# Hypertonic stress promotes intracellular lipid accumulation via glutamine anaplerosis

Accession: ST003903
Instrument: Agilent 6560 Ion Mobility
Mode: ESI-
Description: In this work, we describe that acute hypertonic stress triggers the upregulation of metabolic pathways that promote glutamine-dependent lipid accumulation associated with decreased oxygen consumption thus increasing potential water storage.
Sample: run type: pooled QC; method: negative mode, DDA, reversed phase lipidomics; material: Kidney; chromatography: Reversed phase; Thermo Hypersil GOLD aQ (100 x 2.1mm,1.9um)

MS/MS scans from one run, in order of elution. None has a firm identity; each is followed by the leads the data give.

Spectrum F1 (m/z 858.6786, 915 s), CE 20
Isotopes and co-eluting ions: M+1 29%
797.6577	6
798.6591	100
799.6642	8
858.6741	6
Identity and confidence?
C48H94N2O8P-; most likely C47H93N2O6P as [M+HCOO]-. No structure assigned. Class: Sphingolipids. What was isolated is the M+1 isotope of that ion.

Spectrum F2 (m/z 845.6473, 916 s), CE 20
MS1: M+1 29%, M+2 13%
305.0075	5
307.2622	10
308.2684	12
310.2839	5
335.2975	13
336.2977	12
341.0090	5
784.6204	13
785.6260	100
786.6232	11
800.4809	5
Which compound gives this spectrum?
A weak lead: PC O-38:2, C46H90NO7P, [M+HCOO]-. What was isolated is the M+1 isotope of that ion.

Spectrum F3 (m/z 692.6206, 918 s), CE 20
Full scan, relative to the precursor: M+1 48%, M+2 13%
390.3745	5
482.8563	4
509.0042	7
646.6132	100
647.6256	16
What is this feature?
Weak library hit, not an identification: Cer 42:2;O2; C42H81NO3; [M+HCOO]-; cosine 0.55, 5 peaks. Tentative formulas, best first: C43H82NO5- 0.60. Losses from the precursor: CH2O2 to 646.6132.

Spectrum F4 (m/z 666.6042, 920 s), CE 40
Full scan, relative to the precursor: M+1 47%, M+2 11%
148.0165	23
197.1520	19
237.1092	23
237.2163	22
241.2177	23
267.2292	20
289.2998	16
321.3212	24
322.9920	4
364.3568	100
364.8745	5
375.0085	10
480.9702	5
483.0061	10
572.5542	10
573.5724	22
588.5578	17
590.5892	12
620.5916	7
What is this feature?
Ion formula probably C41H80NO5-.

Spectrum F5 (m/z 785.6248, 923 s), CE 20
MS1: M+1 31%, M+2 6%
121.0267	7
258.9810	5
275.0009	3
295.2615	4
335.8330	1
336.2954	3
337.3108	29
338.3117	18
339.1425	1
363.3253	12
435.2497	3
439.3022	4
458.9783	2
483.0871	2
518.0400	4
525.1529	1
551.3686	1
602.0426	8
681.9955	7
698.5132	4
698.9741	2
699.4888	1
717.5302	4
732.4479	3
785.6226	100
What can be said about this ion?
Ion formula C45H87NO7P-; adduct and structure open. What was isolated is the M+1 isotope of that ion.

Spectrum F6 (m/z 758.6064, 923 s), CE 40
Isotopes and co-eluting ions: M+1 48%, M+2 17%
309.2798	29	C20H37O2-
310.2876	4
311.2974	4
337.2835	5
337.3110	100	C22H41O2-
338.3135	20
420.2862	6	C21H43NO5P-
438.3049	9
What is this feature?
A weak lead: PE O-38:1, C43H86NO7P, [M-H]-.

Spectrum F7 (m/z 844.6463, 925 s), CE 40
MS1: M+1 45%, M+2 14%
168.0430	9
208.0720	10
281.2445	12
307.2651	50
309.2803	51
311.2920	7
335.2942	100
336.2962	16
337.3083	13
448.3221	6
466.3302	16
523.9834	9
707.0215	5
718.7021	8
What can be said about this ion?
Ion formula probably C47H91NO9P-.

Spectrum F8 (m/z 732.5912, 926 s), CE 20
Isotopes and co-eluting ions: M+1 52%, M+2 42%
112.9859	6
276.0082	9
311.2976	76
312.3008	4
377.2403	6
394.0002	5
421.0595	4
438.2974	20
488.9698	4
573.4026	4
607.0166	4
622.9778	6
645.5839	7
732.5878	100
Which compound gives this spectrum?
Ion formula probably C41H83NO7P-. This scan alone may not settle the call.

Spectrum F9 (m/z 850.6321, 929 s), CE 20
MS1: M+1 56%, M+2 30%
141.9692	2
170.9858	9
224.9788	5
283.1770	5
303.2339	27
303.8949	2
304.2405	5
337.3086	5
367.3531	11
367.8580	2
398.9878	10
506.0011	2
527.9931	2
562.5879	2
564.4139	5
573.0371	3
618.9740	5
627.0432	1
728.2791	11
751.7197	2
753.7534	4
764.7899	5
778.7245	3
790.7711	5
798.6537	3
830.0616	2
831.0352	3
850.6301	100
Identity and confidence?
Ion formula C49H89NO8P-; adduct and structure open. This scan alone may not settle the call.

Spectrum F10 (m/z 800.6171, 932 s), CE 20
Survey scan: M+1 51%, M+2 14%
189.0170	5	C3H10O7P-
253.2166	6	C16H29O2-
279.2289	5
281.2509	21
282.2517	9
283.2629	4	C18H35O2-
337.2227	3
337.3104	35	C22H41O2-
339.3234	7
340.3245	2
367.3590	4
480.3101	3
508.3671	1
536.3705	5	C27H55NO7P-
577.0707	2
636.9942	4
638.7839	2
666.0724	2
740.5811	2
766.5568	2
773.0401	2
783.7594	3
800.6163	100	precursor
What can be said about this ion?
Likely the lipid PE 40:1 (C45H88NO8P, [M-H]-).

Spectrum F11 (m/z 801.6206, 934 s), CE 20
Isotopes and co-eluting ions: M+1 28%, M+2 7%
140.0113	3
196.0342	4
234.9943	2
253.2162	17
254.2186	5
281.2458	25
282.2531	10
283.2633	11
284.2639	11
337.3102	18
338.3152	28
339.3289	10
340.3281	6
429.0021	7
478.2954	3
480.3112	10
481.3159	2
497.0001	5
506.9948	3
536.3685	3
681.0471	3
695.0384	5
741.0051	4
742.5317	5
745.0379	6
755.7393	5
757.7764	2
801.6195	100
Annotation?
Ion formula C45H87NO8P-; adduct and structure open. What was isolated is the M+1 isotope of that ion.

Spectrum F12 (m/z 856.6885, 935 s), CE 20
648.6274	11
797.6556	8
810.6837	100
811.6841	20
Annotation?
Ion formula C49H94NO10-; adduct and structure open.

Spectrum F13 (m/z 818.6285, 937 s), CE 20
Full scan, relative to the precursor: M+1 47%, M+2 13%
281.2490	10
309.2773	21
310.2849	9
430.0167	4
473.2794	6
586.9673	4
664.9757	6
695.0120	4
715.0526	6
758.6058	100	C43H85NO7P- (C2H4O2 lost)
759.6054	17
What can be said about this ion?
A weak lead: PC O-36:1, C44H88NO7P, [M+HCOO]-. This scan alone may not settle the call.

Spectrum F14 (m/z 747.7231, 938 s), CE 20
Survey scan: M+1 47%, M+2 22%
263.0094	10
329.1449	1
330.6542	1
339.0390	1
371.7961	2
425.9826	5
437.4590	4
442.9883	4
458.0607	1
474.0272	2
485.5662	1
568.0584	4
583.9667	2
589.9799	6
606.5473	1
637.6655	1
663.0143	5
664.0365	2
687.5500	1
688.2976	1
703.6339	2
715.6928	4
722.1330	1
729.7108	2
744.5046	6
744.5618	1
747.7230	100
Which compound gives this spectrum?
Losses from the precursor: H2O to 729.7108, CH4O to 715.6928.

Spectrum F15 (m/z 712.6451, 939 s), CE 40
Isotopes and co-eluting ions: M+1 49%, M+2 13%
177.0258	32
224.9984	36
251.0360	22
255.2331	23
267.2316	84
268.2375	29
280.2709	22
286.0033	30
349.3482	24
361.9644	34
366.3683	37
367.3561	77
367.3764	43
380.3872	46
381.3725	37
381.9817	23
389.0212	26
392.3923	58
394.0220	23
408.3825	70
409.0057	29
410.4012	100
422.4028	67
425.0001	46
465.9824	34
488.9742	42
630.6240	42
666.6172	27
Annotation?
Ion formula C43H86NO6-; adduct and structure open. This scan alone may not settle the call.

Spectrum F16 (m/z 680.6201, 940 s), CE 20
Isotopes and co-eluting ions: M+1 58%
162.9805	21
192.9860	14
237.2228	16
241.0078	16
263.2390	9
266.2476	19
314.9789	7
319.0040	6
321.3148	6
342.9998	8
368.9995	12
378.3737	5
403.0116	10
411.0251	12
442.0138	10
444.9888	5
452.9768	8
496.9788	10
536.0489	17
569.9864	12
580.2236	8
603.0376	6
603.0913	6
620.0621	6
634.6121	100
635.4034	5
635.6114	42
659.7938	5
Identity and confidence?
Ion formula C42H82NO5-; adduct and structure open. Some main peaks are unassigned, so the spectrum may be mixed.

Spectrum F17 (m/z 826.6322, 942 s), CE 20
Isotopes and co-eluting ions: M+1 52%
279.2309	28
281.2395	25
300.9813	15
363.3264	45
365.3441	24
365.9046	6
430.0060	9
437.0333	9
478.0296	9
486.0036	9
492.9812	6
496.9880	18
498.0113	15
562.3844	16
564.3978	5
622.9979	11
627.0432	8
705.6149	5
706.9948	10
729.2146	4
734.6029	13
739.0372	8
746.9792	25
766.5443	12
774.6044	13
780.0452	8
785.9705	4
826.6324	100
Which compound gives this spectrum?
A weak lead: PE 42:2, C47H90NO8P, [M-H]-.

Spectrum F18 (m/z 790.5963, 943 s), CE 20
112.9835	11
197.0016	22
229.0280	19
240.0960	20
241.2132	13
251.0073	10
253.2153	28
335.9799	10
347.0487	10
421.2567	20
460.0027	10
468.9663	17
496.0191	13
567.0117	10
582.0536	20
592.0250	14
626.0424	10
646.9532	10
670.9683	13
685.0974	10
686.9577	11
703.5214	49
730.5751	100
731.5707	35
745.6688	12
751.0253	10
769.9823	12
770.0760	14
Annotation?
Ion formula C43H85NO9P-; adduct and structure open. The spectrum may be mixed.

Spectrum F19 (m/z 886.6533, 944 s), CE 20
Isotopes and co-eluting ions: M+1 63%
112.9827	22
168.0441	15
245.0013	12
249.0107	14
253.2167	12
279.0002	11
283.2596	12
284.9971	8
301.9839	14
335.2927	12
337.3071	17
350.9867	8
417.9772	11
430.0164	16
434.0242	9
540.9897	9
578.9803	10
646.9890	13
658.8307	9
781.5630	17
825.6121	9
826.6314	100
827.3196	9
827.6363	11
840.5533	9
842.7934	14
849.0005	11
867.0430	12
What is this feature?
A weak lead: PE 42:2, C47H90NO8P, [M+CH3COO]-.
